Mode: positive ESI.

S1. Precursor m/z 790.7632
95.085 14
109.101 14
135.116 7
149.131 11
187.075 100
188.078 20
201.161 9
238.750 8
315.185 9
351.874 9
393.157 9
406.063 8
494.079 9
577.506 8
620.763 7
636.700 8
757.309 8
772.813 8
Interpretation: Ion formula probably C51H100NO4+. A better scan would help confirm this. tR 28.5 min.

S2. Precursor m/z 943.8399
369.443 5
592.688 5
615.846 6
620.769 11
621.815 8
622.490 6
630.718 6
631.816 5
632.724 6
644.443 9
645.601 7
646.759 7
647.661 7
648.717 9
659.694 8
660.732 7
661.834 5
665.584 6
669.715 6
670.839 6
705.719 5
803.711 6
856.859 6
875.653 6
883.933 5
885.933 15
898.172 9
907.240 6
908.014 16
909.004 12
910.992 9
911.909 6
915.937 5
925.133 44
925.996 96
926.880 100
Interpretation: Ion formula probably C59H111N2O6+. This ion alone may not settle the call. tR 28.4 min.

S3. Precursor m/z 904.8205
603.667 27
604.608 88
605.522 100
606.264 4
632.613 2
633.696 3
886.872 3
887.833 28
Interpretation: Ion formula probably C57H108NO6+. What was isolated is the M+2 isotope of that ion. tR 28.4 min.

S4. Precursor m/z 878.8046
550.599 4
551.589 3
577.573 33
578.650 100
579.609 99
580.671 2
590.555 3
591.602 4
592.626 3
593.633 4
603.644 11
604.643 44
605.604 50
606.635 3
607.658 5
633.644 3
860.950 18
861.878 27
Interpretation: Ion formula probably C55H106NO6+. What was isolated is the M+2 isotope of that ion. tR 28.4 min.

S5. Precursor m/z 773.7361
93.069 6 C7H9+
95.085 76 C7H11+
97.101 100 C7H13+
107.085 7 C8H11+
109.101 56 C8H13+
111.116 67 C8H15+
114.864 4
121.101 17 C9H13+
123.117 34 C9H15+
125.132 15 C9H17+
133.100 5
135.116 18 C10H15+
137.132 17 C10H17+
148.830 4
149.132 10 C11H17+
151.148 13 C11H19+
159.117 6 C12H15+
177.164 6 C13H21+
179.180 5
189.163 6 C14H21+
207.209 5
211.251 5
219.211 9 C16H27+
221.229 4
237.222 5
290.228 4
295.260 6
307.295 5
311.257 6 C19H35O3+
405.353 9
410.133 4
481.539 4
586.745 4
658.872 5
712.733 31
725.045 5
Interpretation: Ion formula probably C51H97O4+. tR 28.5 min.

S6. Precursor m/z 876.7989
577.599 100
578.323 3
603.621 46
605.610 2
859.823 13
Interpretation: Ion formula probably C55H106NO6+. A better scan would help confirm this. tR 28.4 min.

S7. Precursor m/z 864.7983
537.591 3
549.536 9
551.609 12 C38H79O+
563.600 43
565.581 52
577.591 100 C39H77O2+
578.398 3
579.604 50 C39H79O2+
591.591 54
593.611 21
605.616 16
607.636 3
846.845 7
847.924 13
Interpretation: Ion formula probably C54H106NO6+. tR 28.5 min.

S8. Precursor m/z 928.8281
573.576 3
601.593 58 C41H77O2+
603.599 25
615.690 3
617.616 2
629.609 100
630.396 3
631.629 45
657.680 5
893.894 9
911.844 81
912.478 2
Interpretation: Ion formula probably C59H110NO6+. A better scan would help confirm this. tR 28.4 min.

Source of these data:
Source given for the study: soil microbial community
MS platform: LTQ Orbitrap Velos Pro
Study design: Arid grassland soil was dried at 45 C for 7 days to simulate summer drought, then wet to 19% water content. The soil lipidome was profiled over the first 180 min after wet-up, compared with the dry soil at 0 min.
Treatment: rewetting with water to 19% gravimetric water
Material: arid grassland soil
Method: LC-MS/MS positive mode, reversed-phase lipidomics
Time: 30 min after wet-up
Study: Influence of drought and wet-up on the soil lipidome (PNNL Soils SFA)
Tags: soil lipidomics, drought, wet-up
Accession: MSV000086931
